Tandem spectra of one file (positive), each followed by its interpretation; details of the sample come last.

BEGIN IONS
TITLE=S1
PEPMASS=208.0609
116.051 3
119.088 2
140.033 3
143.998 5
148.043 2
162.055 100 C9H8NO2+ (CH2O2 lost)
163.069 5
165.972 3
174.955 3
176.102 3
190.050 19 C10H8NO3+ (H2O lost)
191.051 4
196.111 3
208.061 43 C10H10NO4+ (precursor)
END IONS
Tentative composition C10H10NO4+. This spectrum alone may not be enough to confirm it. Confidence 0.67. Eluted at 1.9 min.

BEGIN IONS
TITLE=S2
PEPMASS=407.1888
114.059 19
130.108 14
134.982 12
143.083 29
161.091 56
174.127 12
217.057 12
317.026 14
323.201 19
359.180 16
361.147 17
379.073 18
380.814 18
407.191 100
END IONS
Neutral losses: C2H6O to 361.147. Eluted at 2.0 min.

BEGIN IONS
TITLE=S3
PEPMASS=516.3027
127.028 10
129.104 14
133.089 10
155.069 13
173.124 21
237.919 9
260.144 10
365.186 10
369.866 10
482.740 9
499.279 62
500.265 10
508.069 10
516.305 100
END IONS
Neutral losses: NH3 to 499.279. Eluted at 2.1 min.

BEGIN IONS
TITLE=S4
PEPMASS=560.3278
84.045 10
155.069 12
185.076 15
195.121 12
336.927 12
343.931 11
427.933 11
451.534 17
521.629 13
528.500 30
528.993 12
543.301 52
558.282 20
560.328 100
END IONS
Neutral losses: NH3 to 543.301. By mass alone: 84.045 C4H6NO+. Eluted at 2.1 min.

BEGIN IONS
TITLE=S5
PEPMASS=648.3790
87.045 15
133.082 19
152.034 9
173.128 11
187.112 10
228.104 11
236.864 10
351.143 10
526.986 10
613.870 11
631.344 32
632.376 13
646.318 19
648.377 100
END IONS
By mass alone: 87.045 C4H7O2+. Eluted at 2.2 min.

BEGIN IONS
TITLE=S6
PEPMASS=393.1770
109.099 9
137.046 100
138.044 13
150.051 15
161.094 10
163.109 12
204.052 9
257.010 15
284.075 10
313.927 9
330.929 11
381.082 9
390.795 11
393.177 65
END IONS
Unassigned. Eluted at 2.4 min.

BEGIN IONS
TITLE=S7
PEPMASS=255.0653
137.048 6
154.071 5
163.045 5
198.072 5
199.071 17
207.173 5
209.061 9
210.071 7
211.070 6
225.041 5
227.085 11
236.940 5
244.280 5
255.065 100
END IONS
Tentative composition C15H11O4+. Eluted at 2.5 min.

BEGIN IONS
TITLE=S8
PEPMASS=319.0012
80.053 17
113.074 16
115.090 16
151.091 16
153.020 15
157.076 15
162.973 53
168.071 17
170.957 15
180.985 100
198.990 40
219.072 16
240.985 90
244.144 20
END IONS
Unknown. Eluted at 2.7 min.

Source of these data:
Organism: Mus musculus
Acquired on: maXis
Health: autism spectrum disorder model
Data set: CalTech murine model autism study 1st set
